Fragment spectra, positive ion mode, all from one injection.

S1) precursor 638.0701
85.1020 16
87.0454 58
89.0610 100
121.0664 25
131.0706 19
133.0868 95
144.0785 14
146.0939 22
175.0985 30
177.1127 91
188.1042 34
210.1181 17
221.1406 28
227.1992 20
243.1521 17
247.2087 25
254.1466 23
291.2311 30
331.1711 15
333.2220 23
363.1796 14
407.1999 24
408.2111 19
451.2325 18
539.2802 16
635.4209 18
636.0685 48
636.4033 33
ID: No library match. No formula scored well. Fragments with one fitting formula: 85.1020 C6H13+. Eluted at 367 s.

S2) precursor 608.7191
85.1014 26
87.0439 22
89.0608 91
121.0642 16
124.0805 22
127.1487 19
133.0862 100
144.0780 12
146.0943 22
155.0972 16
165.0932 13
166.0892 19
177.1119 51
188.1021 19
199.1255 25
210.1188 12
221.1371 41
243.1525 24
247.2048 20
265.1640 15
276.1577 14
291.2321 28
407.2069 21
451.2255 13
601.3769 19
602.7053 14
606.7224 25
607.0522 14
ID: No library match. No formula scored well. Fragments with one fitting formula: 127.1487 C9H19+, 89.0608 C4H9O2+, 87.0439 C4H7O2+, 85.1014 C6H13+. Eluted at 368 s.

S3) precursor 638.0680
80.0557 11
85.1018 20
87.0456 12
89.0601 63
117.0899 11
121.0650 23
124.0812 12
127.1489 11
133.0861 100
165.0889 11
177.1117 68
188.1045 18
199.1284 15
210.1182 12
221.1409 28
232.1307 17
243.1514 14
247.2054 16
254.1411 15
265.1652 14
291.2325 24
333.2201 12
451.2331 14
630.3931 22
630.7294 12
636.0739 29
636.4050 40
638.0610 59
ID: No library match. No formula scored well. Fragments with one fitting formula: 127.1489 C9H19+, 89.0601 C4H9O2+, 85.1018 C6H13+. Eluted at 368 s.

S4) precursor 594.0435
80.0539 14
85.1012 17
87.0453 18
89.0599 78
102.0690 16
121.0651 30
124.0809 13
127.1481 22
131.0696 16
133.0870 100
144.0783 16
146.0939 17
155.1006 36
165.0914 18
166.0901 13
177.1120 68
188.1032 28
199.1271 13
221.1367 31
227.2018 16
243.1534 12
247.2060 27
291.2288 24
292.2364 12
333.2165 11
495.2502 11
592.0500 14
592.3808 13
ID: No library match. No formula scored well. Fragments with one fitting formula: 127.1481 C9H19+, 89.0599 C4H9O2+, 85.1012 C6H13+. Eluted at 369 s.

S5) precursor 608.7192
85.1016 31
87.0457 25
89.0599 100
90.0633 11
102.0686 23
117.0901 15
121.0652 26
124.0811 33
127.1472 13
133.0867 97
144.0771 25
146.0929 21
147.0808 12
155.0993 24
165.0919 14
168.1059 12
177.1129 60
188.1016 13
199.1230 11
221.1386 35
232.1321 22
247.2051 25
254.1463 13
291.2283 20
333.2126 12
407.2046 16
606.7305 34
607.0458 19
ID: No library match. No formula scored well. Fragments with one fitting formula: 89.0599 C4H9O2+, 85.1016 C6H13+. Eluted at 368 s.

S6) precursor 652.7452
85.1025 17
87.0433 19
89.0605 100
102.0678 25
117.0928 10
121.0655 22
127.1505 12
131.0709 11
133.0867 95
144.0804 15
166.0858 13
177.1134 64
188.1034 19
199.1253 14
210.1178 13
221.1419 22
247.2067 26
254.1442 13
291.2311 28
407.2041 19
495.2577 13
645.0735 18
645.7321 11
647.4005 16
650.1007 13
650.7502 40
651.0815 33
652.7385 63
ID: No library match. No formula scored well. Fragments with one fitting formula: 144.0804 C10H10N+, 131.0709 C6H11O3+, 121.0655 C8H9O+, 89.0605 C4H9O2+, 87.0433 C4H7O2+. Eluted at 368 s.

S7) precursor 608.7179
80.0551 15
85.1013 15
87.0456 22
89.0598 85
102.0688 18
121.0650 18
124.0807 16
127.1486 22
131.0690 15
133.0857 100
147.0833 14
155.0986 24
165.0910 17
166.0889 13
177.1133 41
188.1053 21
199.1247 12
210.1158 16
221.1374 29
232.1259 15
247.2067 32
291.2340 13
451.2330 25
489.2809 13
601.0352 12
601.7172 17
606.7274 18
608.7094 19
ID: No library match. No formula scored well. Fragments with one fitting formula: 127.1486 C9H19+, 89.0598 C4H9O2+, 85.1013 C6H13+. Eluted at 367 s.

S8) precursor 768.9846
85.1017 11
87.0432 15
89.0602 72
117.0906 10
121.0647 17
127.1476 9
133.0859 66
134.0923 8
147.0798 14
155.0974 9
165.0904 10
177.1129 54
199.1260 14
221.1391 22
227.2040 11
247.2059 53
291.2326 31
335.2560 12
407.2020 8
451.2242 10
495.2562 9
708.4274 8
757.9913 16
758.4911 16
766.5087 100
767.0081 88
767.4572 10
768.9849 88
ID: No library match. No formula scored well. Fragments with one fitting formula: 127.1476 C9H19+, 89.0602 C4H9O2+, 85.1017 C6H13+. Eluted at 370 s.

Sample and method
Organism: Homo sapiens
Instrument: maXis impact HD
Study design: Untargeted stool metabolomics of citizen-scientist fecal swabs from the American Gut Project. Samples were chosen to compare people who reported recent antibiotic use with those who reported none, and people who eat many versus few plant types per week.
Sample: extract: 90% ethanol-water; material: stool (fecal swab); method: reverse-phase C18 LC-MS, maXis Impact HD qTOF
Data set: American Gut Phase 1 - Metabolomics
MassIVE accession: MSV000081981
